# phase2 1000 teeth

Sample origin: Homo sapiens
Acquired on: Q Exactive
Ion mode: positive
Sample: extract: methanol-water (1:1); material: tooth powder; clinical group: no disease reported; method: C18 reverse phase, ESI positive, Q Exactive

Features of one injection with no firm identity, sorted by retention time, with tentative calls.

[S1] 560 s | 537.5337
	(281.294,22%) [C18H37N2+]
	(282.278,100%) [C18H36NO+]
	(299.305,12%) [C18H39N2O+]
	(537.534,5%) [C34H69N2O2+ (precursor)]
[M+H]+ of C34H68N2O2; probably N-[2-(hexadecanoylamino)ethyl]hexadecanamide, CCCCCCCCCCCCCCCC(=O)NCCNC(=O)CCCCCCCCCCCCCCC or a near isomer. Class: Fatty Acyls. Confidence 0.73.
Ranked candidates for C34H68N2O2 [M+H]+: 0.73 N-[2-(hexadecanoylamino)ethyl]hexadecanamide, CCCCCCCCCCCCCCCC(=O)NCCNC(=O)CCCCCCCCCCCCCCC | 0.04 2-hexyl-N-[2-(2-hexyldecanoylamino)ethyl]decanamide, CCCCCCCCC(CCCCCC)C(=O)NCCNC(=O)C(CCCCCC)CCCCCCCC | 0.23 other

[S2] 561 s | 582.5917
	(281.294,27%) [C18H37N2+]
	(282.278,100%) [C18H36NO+]
	(299.305,16%) [C18H39N2O+]
	(537.535,15%) [C34H69N2O2+]
Tentatively N-[2-(hexadecanoylamino)ethyl]octadecanamide, CCCCCCCCCCCCCCCCCC(=O)NCCNC(=O)CCCCCCCCCCCCCCC or a related isomer (C36H72N2O2, [M+NH4]+). Confidence 0.65.
Ranked candidates for C36H72N2O2 [M+NH4]+: 0.65 N-[2-(hexadecanoylamino)ethyl]octadecanamide, CCCCCCCCCCCCCCCCCC(=O)NCCNC(=O)CCCCCCCCCCCCCCC | 0.35 other

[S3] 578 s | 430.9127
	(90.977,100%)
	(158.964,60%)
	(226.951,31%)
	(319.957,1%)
Reads as salt cluster ion (C6H6O12Na7+). Confidence 0.84.

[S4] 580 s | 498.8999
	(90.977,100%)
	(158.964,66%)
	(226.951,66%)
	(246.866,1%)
Reads as salt cluster ion (C7H3O10F6Na6+). Confidence 0.96.

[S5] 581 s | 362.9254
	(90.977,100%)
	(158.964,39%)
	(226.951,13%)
Reads as salt cluster ion (C5H5O10Na6+). Confidence 0.94.

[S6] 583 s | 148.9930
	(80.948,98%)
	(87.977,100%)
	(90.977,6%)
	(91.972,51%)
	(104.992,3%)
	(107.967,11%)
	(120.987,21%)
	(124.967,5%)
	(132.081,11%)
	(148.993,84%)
Reads as inorganic or metal-containing ion. Confidence 0.80.

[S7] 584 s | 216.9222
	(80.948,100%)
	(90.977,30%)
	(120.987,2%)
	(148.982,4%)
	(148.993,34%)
Reads as salt cluster ion (C2H2O4ClNa4+). Confidence 0.97.

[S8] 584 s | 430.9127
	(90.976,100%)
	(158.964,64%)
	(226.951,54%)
Reads as salt cluster ion (C6H6O12Na7+). Confidence 0.84.

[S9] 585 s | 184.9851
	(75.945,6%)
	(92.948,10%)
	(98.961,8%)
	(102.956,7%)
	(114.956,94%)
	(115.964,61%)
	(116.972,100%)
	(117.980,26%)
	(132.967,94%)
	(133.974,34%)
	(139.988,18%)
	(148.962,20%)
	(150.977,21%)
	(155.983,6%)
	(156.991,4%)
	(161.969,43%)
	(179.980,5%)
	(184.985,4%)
Reads as inorganic or metal-containing ion. Confidence 0.80.

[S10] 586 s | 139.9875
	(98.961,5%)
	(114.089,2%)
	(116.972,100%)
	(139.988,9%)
Reads as inorganic or metal-containing ion. This scan alone may not settle the call. Confidence 0.78.

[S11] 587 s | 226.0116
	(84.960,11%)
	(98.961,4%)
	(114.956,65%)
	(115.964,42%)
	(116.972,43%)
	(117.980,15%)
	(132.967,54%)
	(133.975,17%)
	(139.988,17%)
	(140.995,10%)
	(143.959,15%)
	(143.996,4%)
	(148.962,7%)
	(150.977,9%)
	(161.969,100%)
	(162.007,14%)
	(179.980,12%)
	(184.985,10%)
Reads as inorganic or metal-containing ion. Confidence 0.80.

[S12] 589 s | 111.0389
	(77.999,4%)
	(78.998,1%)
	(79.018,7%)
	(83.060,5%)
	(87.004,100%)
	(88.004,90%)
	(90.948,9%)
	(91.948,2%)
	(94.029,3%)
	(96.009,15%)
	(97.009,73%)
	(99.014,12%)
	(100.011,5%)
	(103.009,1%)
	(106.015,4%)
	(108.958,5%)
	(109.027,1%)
No confident match or formula.

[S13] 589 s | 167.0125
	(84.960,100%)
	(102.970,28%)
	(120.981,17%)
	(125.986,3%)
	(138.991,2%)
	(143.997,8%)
Reads as inorganic or metal-containing ion. Confidence 0.80.

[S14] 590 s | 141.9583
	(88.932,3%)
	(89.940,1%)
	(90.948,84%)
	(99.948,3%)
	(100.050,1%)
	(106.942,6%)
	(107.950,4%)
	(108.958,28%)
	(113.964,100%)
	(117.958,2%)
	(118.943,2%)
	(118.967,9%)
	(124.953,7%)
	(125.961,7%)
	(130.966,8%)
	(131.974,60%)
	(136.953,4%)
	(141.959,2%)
Reads as inorganic or metal-containing ion. Confidence 0.80.

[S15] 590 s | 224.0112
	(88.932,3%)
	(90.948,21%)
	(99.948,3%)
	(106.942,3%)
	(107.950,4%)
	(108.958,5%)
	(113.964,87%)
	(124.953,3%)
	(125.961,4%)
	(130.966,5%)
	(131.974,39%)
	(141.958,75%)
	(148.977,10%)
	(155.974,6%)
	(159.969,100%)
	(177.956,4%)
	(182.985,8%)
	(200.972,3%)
Reads as inorganic or metal-containing ion. Confidence 0.80.

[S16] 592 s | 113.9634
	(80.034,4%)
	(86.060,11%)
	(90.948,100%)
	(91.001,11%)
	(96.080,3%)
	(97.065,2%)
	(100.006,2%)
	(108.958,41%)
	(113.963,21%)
Reads as inorganic or metal-containing ion. This scan alone may not settle the call. Confidence 0.78.

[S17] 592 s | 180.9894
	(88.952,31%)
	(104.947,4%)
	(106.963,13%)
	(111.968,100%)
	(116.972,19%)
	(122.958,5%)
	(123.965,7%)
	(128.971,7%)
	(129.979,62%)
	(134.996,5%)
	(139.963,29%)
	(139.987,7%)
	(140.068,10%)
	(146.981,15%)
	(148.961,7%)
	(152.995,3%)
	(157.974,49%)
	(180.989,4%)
Reads as inorganic or metal-containing ion. Confidence 0.80.

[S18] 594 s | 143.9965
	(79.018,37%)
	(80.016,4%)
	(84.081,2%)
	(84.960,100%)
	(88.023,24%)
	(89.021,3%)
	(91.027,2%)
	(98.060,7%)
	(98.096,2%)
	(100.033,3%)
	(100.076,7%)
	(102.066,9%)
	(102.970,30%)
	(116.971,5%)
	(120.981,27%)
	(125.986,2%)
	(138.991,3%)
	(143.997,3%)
Reads as calcium adduct ion (CaC3H6NO3+). Confidence 0.58.

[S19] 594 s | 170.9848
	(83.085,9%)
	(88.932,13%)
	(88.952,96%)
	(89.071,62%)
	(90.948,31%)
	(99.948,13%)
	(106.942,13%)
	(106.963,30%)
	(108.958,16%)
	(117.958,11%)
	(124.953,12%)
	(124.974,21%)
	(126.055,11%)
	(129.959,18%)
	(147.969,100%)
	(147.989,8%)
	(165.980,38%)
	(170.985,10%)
Reads as inorganic or metal-containing ion. Confidence 0.65.

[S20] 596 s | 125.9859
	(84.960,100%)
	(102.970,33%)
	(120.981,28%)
Reads as calcium adduct ion (CaC3H4NO2+). Confidence 0.65.

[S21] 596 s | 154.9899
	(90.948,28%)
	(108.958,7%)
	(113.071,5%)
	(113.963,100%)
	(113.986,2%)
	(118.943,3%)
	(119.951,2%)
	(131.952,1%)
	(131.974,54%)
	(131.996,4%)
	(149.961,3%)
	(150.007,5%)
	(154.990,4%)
Reads as inorganic or metal-containing ion. Confidence 0.80.

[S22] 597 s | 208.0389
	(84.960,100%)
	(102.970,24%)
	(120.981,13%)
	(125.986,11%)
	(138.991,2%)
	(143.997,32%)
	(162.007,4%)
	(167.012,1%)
Reads as calcium adduct ion (CaC7H10N3O2+). Confidence 0.80.

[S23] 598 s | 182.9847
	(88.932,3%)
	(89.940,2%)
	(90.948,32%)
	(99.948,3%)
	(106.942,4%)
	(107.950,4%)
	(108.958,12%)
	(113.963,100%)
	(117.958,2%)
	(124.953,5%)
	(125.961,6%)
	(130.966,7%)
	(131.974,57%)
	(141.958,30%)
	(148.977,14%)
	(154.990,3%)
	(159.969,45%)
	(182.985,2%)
Reads as iron adduct ion (FeC5H7N2O2+). Confidence 0.91.

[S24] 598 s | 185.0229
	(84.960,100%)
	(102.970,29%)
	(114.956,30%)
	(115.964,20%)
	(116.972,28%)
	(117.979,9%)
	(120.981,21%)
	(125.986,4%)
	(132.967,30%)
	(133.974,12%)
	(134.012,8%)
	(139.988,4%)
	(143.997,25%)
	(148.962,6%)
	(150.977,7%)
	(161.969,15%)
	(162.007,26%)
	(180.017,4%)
Reads as inorganic or metal-containing ion. Confidence 0.80.

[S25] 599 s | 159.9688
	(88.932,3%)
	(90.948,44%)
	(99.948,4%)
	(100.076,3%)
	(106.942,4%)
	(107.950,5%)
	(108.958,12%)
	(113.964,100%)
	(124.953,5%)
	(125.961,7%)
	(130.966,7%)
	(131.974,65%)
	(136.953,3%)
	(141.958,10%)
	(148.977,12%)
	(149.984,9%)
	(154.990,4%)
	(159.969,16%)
Reads as inorganic or metal-containing ion. Confidence 0.80.

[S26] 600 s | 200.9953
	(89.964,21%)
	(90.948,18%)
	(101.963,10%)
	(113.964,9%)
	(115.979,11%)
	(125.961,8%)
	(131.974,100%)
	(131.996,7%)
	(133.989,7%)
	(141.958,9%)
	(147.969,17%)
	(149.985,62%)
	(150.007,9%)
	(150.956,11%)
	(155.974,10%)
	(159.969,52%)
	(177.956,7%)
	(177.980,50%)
Reads as inorganic or metal-containing ion. Confidence 0.80.

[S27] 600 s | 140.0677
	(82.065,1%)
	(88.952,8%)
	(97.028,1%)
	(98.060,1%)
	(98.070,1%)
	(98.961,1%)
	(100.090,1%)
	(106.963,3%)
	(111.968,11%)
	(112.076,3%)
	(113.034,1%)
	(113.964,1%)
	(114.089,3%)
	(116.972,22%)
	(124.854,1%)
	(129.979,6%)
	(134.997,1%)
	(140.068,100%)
Reads as inorganic or metal-containing ion. Confidence 0.80.
